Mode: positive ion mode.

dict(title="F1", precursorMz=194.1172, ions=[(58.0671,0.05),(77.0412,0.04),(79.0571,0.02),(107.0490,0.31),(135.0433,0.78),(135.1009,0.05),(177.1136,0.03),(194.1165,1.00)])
[M]+ of C11H16NO2; a weak lead is (4-carboxyphenyl)methyl-trimethylazanium, C[N+](C)(C)Cc1ccc(C(=O)O)cc1 or something close to it. tR 268 s.
Possible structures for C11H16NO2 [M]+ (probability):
(4-carboxyphenyl)methyl-trimethylazanium, C[N+](C)(C)Cc1ccc(C(=O)O)cc1, p=0.34
(3-carboxyphenyl)methyl-trimethylazanium, C[N+](C)(C)Cc1cccc(C(=O)O)c1, p=0.06
none of these, p=0.60
Assigned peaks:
194.1165 C11H16NO2+ precursor
135.0433 C8H7O2+ (C3H9N lost)
107.0490 C7H7O+ (C4H9NO lost)

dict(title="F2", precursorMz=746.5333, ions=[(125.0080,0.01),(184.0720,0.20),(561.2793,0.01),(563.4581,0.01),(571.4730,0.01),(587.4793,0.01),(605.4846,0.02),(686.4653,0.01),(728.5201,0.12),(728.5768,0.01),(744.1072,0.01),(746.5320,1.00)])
Tentatively the lipid PC 32:2;O (C40H76NO9P, [M+H]+). tR 272 s.
Assigned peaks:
746.5320 C40H77NO9P+ precursor
728.5201 C40H75NO8P+ (H2O lost)
571.4730 C37H63O4+ (C3H14NO5P lost)
563.4581 C35H64O3P+ (C5H13NO6 lost)
184.0720 C5H15NO4P+

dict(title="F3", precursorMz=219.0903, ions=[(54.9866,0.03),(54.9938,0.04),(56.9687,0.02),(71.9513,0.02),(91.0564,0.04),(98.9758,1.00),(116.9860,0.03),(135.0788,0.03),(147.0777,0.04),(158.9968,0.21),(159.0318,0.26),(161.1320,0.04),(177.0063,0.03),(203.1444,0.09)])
Reads as metal adduct ion. tR 273 s.

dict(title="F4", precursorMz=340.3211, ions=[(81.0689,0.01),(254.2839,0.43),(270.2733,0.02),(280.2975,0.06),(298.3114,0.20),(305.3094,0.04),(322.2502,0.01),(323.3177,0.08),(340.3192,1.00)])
Ion formula probably C21H42NO2+. tR 273 s.
Assigned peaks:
340.3192 C21H42NO2+ precursor
298.3114 C19H40NO+ (C2H2O lost)
254.2839 C17H36N+ (C4H6O2 lost)

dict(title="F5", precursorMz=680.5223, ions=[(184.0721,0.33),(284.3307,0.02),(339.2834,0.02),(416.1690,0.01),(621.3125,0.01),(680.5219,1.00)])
Ion formula probably C36H75NO8P+. Class: Glycerophospholipids. tR 287 s.
Assigned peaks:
680.5219 C36H75NO8P+ precursor
284.3307 C19H42N+
184.0721 C5H15NO4P+

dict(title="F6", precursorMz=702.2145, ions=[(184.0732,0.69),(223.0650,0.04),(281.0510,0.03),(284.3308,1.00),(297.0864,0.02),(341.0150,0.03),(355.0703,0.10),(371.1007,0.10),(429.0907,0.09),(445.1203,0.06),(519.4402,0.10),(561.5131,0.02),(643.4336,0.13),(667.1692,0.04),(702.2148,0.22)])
Reads as siloxane background ion. This scan alone may not settle the call. tR 290 s.

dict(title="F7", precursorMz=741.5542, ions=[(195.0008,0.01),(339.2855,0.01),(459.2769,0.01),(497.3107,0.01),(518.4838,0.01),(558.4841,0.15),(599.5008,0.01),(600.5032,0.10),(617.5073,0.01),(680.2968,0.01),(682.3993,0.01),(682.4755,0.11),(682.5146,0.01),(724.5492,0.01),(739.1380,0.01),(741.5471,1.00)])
Likely formula C39H79N2O7P ([M+Na]+, ion C39H79N2NaO7P+). tR 292 s.
Assigned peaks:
741.5471 C39H79N2NaO7P+ precursor
682.4755 C36H70NNaO7P+ (C3H9N lost)
497.3107 C24H47N2NaO5P+
339.2855 C19H40NaO3+

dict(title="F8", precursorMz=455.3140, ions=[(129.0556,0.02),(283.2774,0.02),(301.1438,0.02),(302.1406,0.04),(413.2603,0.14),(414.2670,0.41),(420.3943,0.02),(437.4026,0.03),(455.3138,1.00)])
The ion is C27H44NaO4+. This ion alone may not settle the call. tR 304 s.

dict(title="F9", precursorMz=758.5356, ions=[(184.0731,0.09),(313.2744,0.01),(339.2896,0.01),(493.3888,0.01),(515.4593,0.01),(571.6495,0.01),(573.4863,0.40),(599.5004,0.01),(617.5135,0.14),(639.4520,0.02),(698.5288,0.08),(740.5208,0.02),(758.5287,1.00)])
Ion formula probably C41H77NO9P+. tR 305 s.
Assigned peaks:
758.5287 C41H77NO9P+ precursor
740.5208 C41H75NO8P+ (H2O lost)
639.4520 C40H64O4P+ (CH13NO5 lost)
617.5135 C39H69O5+ (C2H8NO4P lost)
573.4863 C37H65O4+ (C4H12NO5P lost)
184.0731 C5H15NO4P+

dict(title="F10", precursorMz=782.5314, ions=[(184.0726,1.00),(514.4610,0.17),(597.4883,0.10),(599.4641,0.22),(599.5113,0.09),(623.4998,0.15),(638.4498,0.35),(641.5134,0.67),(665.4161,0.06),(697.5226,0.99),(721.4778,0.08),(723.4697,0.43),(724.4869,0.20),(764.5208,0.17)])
Mass differences fit H2O to 764.5208, C2H8NO4P to 641.5134. tR 305 s.

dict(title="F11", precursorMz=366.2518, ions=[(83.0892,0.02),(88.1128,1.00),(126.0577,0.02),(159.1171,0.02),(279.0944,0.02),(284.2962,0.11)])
Tentative formulas, best first: C23H32N3O+ (score 0.11, explains 59%). Small ions: 88.1128 C5H14N+. tR 309 s.

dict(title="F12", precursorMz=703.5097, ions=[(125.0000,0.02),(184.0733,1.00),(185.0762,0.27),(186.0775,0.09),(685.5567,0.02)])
[M+H]+ of PC 30:2, C38H72NO8P. What was isolated is the M+1 isotope of that ion. tR 318 s.

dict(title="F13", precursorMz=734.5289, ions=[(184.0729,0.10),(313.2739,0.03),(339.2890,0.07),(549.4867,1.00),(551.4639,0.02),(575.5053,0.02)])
Tentative formulas, best first: C39H77NO9P+ (score 0.19, explains 95%). tR 326 s.

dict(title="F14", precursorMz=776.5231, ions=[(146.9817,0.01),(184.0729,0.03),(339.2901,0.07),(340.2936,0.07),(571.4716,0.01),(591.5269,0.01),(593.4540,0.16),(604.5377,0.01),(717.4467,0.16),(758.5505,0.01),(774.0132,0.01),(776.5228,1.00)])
Likely the lipid PC 36:7 (C44H74NO8P, [M+H]+). tR 336 s.
Assigned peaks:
776.5228 C44H75NO8P+ precursor
717.4467 C41H66O8P+ (C3H9N lost)
571.4716 C37H63O4+
339.2901 C21H39O3+
184.0729 C5H15NO4P+

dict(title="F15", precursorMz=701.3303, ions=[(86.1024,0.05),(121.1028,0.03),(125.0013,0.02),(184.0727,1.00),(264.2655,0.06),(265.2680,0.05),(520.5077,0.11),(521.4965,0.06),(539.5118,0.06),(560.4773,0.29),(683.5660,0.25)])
No annotation. tR 350 s.

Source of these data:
Organism: Homo sapiens
Strain: Huh7 Lok cell line
Method: QTOF positive mode
Treatment: oleic acid
Dose: 200 uM
Genotype: empty vector
Medium: delipidated serum DMEM
Material: cells
Time: 24 h
Title: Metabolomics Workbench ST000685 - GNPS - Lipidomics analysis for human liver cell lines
